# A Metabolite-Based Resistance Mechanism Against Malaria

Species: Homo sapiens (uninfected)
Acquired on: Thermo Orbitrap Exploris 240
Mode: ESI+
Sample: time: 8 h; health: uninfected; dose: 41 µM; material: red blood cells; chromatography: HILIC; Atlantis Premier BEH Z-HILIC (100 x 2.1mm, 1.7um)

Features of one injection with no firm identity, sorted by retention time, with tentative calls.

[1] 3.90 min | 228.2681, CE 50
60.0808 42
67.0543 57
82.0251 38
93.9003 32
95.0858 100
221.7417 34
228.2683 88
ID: Ion formula C15H34N+; adduct and structure open. The spectrum may be mixed.

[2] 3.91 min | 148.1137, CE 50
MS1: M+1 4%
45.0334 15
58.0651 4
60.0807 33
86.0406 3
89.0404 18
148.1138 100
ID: Precursor loses C3H9N to 89.0404. No confident formula. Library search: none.

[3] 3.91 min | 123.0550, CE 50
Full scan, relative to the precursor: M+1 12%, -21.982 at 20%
80.0495 19 C5H6N+ (loss of HNCO)
90.0502 5
111.8887 5
114.8446 4
123.0551 100 C6H7N2O+ precursor
ID: Likely formula C6H6N2O ([M+H]+, ion C6H7N2O+).
Candidates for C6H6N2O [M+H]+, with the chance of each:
- 47% Nicotinamide, NC(=O)c1cccnc1
- 10% Isonicotinamide, NC(=O)c1ccncc1
- 6% 4H-pyrrolo[1,2-e][1,2,5]oxadiazine, C1=NOc2cccn2C1
- 37% something else

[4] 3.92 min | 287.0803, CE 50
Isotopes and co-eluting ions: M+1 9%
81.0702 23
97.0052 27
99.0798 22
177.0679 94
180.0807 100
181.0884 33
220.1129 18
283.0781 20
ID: Ion formula probably C9H21O6P2+. Some main peaks are unassigned, so the spectrum may be mixed.

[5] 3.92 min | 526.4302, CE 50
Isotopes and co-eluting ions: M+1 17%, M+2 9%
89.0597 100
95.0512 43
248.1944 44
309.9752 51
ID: Ion formula probably C27H60NO8+. A better scan would help confirm this. Some main peaks are unassigned, so the spectrum may be mixed.

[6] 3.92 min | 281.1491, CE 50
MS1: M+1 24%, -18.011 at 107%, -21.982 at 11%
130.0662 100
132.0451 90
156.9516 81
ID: Ion formula probably C14H21N2O4+. This ion alone may not settle the call.

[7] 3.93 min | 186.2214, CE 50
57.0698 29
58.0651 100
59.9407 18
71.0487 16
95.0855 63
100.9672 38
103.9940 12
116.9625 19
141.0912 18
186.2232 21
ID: Ion formula C12H28N+; adduct and structure open. The spectrum may be mixed.

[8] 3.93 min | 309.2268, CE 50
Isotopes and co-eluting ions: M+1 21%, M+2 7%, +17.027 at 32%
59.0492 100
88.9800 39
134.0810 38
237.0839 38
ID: Ion formula C15H33O6+; adduct and structure open. A better scan would help confirm this. Some main peaks are unassigned, so the spectrum may be mixed.

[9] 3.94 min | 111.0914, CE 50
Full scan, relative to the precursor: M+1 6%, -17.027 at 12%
70.0651 15 C4H8N+ (loss of C2H3N)
91.0060 4
111.0915 100 C6H11N2+ precursor
ID: Ion formula C6H11N2+; adduct and structure open. A better scan would help confirm this.

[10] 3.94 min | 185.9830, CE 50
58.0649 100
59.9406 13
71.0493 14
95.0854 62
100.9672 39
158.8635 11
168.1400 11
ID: Reads as inorganic or metal-containing ion. A better scan would help confirm this. The spectrum may be mixed.

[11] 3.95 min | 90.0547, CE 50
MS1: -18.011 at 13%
44.0494 100 C2H6N+ (loss of CH2O2)
51.9633 11
72.0809 31
ID: Likely formula C3H7NO2 ([M+H]+, ion C3H8NO2+).
Candidates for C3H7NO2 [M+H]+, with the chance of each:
- 14% Alanine, CC(N)C(=O)O
- 4% Sarcosine, CNCC(=O)O
- 4% beta-Alanine, NCCC(=O)O
- 78% something else

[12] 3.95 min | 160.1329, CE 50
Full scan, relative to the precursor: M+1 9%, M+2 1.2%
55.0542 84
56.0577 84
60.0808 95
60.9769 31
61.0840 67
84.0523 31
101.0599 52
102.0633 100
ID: Ion formula C8H18NO2+; adduct and structure open. Some main peaks are unassigned, so the spectrum may be mixed.

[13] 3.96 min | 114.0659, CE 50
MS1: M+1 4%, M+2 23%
44.0494 98 C2H6N+ (loss of C2H2N2O)
51.0235 10
114.0658 100 C4H8N3O+ precursor
ID: Likely formula C4H7N3O ([M+H]+, ion C4H8N3O+). A better scan would help confirm this.
Candidates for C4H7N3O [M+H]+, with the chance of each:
- 33% Creatinine, CN1CC(=O)NC1=N
- 67% something else

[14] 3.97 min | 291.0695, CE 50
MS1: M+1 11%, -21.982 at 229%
75.0359 37
104.9379 48
156.0164 41
159.0277 100 C5H4N4NaO+ (loss of C5H8O4)
ID: Ion formula probably C10H12N4NaO5+.
Candidates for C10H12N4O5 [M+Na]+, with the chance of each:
- 37% Inosine, O=c1nc[nH]c2c1ncn2C1OC(CO)C(O)C1O
- 63% something else

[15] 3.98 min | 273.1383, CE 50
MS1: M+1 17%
106.0647 29 C7H8N+ (loss of C12H9N)
167.0730 66 C12H9N+•
176.0722 28
180.0809 100 C13H10N+ (loss of C6H7N)
181.0895 31
191.9630 25
273.1385 29 C19H17N2+ precursor
ID: Ion formula probably C19H17N2+.
Candidates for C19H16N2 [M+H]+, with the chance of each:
- 25% N-methyl-N-phenylcarbazol-9-amine, CN(c1ccccc1)n1c2ccccc2c2ccccc21
- 75% something else

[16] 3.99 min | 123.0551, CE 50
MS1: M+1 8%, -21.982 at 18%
76.0942 9
80.0496 20 C5H6N+ (loss of HNCO)
123.0553 100 C6H7N2O+ precursor
ID: Likely formula C6H6N2O ([M+H]+, ion C6H7N2O+). A better scan would help confirm this.
Candidates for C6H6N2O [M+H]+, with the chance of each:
- 37% Nicotinamide, NC(=O)c1cccnc1
- 10% Isonicotinamide, NC(=O)c1ccncc1
- 5% 4H-pyrrolo[1,2-e][1,2,5]oxadiazine, C1=NOc2cccn2C1
- 48% something else

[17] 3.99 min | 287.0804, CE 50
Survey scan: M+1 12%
52.0798 17
80.8933 16
81.0697 24 C6H9+
97.0051 29 CH6O3P+ (loss of C8H15O3P)
135.0201 24 C4H8O3P+ (loss of C5H13O3P)
160.1725 19
177.0671 96 C7H14O3P+ (loss of C2H7O3P)
180.0802 100
241.2025 18
ID: Likely formula C9H20O6P2 ([M+H]+, ion C9H21O6P2+).
Candidates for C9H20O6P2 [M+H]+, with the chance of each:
- 39% CCC1(COP(C)(=O)OC)COP(C)(=O)OC1
- 61% something else

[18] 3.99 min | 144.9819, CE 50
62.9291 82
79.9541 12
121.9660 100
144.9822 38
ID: Reads as inorganic or metal-containing ion. A better scan would help confirm this.

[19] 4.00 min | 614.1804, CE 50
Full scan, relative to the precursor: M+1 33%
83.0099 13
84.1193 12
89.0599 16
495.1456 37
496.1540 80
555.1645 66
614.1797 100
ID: No confident formula. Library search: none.

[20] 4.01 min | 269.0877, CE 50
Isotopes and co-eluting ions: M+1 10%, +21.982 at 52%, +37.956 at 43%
137.0458 100 C5H5N4O+ (loss of C5H8O4)
158.8350 14
198.0775 14
211.7511 12
234.0835 13
ID: Likely formula C10H12N4O5 ([M+H]+, ion C10H13N4O5+).
Candidates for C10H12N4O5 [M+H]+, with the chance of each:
- 37% Inosine, O=c1nc[nH]c2c1ncn2C1OC(CO)C(O)C1O
- 4% Allopurinol riboside, OCC1OC(n2ncc3c(O)ncnc32)C(O)C1O
- 59% something else

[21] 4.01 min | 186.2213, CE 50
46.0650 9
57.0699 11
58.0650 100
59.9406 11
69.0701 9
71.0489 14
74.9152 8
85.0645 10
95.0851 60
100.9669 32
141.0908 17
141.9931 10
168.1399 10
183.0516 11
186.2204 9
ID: Ion formula C12H28N+; adduct and structure open. A better scan would help confirm this. The spectrum may be mixed.

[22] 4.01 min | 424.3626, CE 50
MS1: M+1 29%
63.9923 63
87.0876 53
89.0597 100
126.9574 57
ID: Ion formula probably C22H50NO6+. A better scan would help confirm this. Some main peaks are unassigned, so the spectrum may be mixed.
